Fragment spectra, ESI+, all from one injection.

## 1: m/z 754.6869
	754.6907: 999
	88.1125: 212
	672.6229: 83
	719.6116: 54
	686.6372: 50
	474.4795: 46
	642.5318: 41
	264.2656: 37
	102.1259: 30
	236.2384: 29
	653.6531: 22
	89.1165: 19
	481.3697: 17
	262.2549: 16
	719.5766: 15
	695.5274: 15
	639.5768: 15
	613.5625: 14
Composition C46H92NO6+; not identified further. Likely class: Glycerolipids. This scan alone may not settle the call. Observed at 9.0 min.
Annotated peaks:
  236.2384 C16H30N+
  262.2549 C18H32N+
  754.6907 C46H92NO6+ (precursor)

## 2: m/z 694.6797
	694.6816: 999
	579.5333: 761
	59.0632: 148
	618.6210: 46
Reads as inorganic or metal-containing ion. Observed at 8.7 min.

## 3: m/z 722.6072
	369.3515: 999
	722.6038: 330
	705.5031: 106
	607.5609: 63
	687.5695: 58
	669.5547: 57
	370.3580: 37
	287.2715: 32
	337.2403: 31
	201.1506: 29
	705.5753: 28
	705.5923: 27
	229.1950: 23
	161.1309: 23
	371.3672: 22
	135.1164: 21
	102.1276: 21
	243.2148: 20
Likely the lipid CE 20:4;O2 (C47H76O4, [M+NH4]+). Observed at 8.7 min.
Annotated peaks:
  369.3515 C27H45+
  687.5695 C47H75O3+
  722.6038 C47H80NO4+ (precursor)

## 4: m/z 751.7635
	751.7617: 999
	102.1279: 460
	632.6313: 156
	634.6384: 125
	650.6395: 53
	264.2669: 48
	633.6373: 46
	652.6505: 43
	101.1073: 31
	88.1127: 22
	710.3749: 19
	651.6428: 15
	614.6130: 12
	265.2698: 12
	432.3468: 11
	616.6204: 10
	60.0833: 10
By mass alone: 102.1279 C6H16N+, 101.1073 C5H13N2+. Ranked ion formulas (unconfirmed): C48H99N2O3+ (48% of fragment height). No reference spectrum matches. Observed at 8.9 min.

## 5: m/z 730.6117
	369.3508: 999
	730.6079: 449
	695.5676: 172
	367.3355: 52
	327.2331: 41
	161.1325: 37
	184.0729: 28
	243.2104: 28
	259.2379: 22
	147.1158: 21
Likely the lipid CE 22:6;O (C49H76O3, [M+NH4]+). Observed at 9.1 min.
Annotated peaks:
  327.2331 C22H31O2+
  367.3355 C27H43+
  369.3508 C27H45+
  730.6079 C49H80NO3+ (precursor)

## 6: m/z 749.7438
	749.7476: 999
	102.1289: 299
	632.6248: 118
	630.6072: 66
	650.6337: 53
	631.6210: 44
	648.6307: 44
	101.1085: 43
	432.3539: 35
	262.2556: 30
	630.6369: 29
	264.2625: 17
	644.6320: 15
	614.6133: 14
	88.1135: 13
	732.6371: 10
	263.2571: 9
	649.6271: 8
By mass alone: 102.1289 C6H16N+, 101.1085 C5H13N2+. No confident formula. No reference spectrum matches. Observed at 8.5 min.

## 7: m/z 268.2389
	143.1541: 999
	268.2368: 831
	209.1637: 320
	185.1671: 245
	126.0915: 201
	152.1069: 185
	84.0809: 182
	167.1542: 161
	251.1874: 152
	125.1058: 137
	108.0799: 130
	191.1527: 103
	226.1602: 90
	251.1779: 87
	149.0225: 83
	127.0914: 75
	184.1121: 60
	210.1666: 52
By mass alone: 167.1542 C10H19N2+, 143.1541 C8H19N2+, 84.0809 C5H10N+. Commonly read as 84.0809 (lysine or pipecolate immonium), though other structures fit. Ranked ion formulas (unconfirmed): C15H30N3O+ (52% of fragment height). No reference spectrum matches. Observed at 8.7 min.

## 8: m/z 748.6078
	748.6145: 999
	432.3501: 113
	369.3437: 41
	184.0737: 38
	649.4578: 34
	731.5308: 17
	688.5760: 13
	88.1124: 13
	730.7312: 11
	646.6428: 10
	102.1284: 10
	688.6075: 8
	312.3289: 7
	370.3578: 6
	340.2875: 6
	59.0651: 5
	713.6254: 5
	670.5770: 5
By mass alone: 102.1284 C6H16N+, 88.1124 C5H14N+. No confident formula. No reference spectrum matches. Observed at 8.9 min.

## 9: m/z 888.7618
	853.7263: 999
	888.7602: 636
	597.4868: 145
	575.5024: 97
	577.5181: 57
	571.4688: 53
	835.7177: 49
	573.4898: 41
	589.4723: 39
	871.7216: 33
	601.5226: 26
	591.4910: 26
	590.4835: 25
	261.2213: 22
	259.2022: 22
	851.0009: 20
Likely formula C55H98O7 ([M+NH4]+, ion C55H102NO7+). Likely class: Glycerolipids. Observed at 9.1 min.
Annotated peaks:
  573.4898 C37H65O4+
  575.5024 C37H67O4+
  577.5181 C37H69O4+
  835.7177 C55H95O5+
  853.7263 C55H97O6+
  888.7602 C55H102NO7+ (precursor)

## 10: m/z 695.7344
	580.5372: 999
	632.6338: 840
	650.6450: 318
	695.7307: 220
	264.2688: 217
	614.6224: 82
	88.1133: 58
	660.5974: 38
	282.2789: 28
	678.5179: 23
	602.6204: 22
Reads as inorganic or metal-containing ion. Observed at 8.9 min.

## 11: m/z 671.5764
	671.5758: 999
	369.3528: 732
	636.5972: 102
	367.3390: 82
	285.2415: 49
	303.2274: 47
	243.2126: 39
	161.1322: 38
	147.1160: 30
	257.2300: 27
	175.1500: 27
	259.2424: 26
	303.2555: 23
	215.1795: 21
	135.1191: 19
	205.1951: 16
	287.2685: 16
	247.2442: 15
Likely the lipid CE 20:5 (C47H74O2, [M+H]+). Observed at 9.2 min.
Annotated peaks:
  147.1160 C11H15+
  161.1322 C12H17+
  243.2126 C18H27+
  367.3390 C27H43+
  369.3528 C27H45+
  671.5758 C47H75O2+ (precursor)

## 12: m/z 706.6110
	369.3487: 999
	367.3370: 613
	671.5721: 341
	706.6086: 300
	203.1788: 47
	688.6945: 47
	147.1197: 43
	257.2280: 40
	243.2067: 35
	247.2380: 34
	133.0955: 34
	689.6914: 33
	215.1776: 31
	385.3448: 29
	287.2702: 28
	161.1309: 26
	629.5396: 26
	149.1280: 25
Tentative composition C47H80NO3+. This scan alone may not settle the call. Observed at 9.2 min.

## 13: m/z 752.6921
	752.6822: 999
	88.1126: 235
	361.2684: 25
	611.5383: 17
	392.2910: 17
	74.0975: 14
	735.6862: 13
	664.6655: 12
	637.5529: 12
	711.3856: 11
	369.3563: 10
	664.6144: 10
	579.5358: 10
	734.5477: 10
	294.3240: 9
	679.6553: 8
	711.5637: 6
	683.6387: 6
By mass alone: 88.1126 C5H14N+, 74.0975 C4H12N+. No confident formula. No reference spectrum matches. Observed at 9.2 min.

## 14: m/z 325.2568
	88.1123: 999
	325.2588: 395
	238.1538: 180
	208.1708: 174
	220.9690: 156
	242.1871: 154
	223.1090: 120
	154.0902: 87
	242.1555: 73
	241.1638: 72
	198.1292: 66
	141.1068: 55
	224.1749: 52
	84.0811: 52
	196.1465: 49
By mass alone: 88.1123 C5H14N+, 84.0811 C5H10N+. No confident formula. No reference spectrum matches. Observed at 9.0 min.

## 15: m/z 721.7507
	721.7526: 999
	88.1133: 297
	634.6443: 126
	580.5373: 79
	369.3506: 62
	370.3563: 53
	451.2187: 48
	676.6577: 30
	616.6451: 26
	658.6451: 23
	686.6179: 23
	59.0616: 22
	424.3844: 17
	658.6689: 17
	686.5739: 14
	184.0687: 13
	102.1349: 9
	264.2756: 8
By mass alone: 88.1133 C5H14N+, 59.0616 C2H7N2+. No confident formula. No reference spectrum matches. Observed at 8.9 min.

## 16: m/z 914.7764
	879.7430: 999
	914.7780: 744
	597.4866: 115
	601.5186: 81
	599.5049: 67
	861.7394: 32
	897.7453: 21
Tentative composition C57H104NO7+. Observed at 9.1 min.
Annotated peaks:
  597.4866 C39H65O4+
  599.5049 C39H67O4+
  601.5186 C39H69O4+
  879.7430 C57H99O6+
  914.7780 C57H104NO7+ (precursor)

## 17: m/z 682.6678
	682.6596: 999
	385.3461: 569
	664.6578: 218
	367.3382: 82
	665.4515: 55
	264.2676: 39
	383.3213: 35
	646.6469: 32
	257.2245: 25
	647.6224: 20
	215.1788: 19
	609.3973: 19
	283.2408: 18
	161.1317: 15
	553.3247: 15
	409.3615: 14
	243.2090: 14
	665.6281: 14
Neutral losses: H2O to 664.6578. Ranked ion formulas (unconfirmed): C43H88NO4+ (45% of fragment height). If right, neutral C43H87NO4, [M+H]+. Under C43H88NO4+: fragment formulas: 664.6578 C43H86NO3+, 646.6469 C43H84NO2+, 367.3382 C27H43+, 264.2676 C18H34N+. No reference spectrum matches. Observed at 8.8 min.

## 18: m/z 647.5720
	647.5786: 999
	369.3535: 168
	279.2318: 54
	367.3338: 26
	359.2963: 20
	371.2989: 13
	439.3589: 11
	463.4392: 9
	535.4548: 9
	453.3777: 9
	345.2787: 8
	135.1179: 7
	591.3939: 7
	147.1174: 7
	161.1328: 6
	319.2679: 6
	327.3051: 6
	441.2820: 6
Tentatively the lipid CE 18:3 (C45H74O2, [M+H]+). Observed at 9.2 min.
Annotated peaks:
  135.1179 C10H15+
  147.1174 C11H15+
  279.2318 C18H31O2+
  345.2787 C23H37O2+
  359.2963 C24H39O2+
  369.3535 C27H45+
  439.3589 C30H47O2+
  535.4548 C37H59O2+
  647.5786 C45H75O2+ (precursor)

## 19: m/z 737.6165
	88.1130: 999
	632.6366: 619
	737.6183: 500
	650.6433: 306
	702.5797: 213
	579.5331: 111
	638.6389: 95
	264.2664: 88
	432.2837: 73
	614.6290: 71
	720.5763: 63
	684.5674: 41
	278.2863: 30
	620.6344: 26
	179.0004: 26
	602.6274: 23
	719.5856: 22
Neutral losses: H2O + NH3 to 702.5797. By mass alone: 88.1130 C5H14N+. No confident formula. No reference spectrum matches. Observed at 8.8 min.

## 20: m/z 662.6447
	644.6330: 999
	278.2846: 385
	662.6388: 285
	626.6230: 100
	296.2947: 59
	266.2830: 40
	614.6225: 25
Tentatively the lipid Cer 43:2;O2 (C43H83NO3, [M+H]+). Observed at 8.6 min.
Annotated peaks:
  278.2846 C19H36N+
  296.2947 C19H38NO+
  626.6230 C43H80NO+
  644.6330 C43H82NO2+
  662.6388 C43H84NO3+ (precursor)

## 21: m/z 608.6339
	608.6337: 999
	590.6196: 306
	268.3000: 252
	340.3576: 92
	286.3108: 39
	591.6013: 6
Likely formula C40H81NO2 ([M+H]+, ion C40H82NO2+). Observed at 8.9 min.
Annotated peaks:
  268.3000 C18H38N+
  286.3108 C18H40NO+
  340.3576 C22H46NO+
  608.6337 C40H82NO2+ (precursor)
Ranked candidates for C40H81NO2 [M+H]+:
  N-[(2S,3R)-3-hydroxyoctadecan-2-yl]docosanamide, CCCCCCCCCCCCCCCCCCCCCC(=O)NC(C)C(O)CCCCCCCCCCCCCCC, p=0.30
  CCCCCCCCCCCCCCCCCCCCCC(=O)NC(CO)CCCCCCCCCCCCCCCC (in silico), p=0.05
  something else, p=0.65

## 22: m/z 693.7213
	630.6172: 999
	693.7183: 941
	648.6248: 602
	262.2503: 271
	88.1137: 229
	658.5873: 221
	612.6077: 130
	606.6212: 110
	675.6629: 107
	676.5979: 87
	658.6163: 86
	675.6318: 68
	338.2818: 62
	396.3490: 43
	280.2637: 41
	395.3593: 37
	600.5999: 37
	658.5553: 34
Reads as inorganic or metal-containing ion. This scan alone may not settle the call. Observed at 8.6 min.

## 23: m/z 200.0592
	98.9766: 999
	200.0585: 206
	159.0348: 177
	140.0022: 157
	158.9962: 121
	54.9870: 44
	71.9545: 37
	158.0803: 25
Reads as calcium adduct ion (CaC7H14NO3+). Observed at 8.6 min.

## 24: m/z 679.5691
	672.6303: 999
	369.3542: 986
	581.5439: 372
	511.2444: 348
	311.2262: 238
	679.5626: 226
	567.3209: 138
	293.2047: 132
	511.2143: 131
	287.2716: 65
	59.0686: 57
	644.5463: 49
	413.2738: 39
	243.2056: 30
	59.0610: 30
Tentative composition C45H75O4+. This scan alone may not settle the call. Observed at 8.8 min.

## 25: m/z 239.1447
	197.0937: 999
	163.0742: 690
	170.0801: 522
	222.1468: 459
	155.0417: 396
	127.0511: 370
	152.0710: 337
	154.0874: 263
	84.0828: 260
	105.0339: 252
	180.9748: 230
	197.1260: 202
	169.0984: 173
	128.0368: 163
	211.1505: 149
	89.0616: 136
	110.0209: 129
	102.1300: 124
Neutral losses: CO to 211.1505. No confident formula. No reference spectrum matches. Observed at 8.6 min.

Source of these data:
Organism or sample type: Homo sapiens
Method: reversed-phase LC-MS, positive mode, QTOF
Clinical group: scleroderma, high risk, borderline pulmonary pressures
Material: plasma
Treatment: peak exercise
Title: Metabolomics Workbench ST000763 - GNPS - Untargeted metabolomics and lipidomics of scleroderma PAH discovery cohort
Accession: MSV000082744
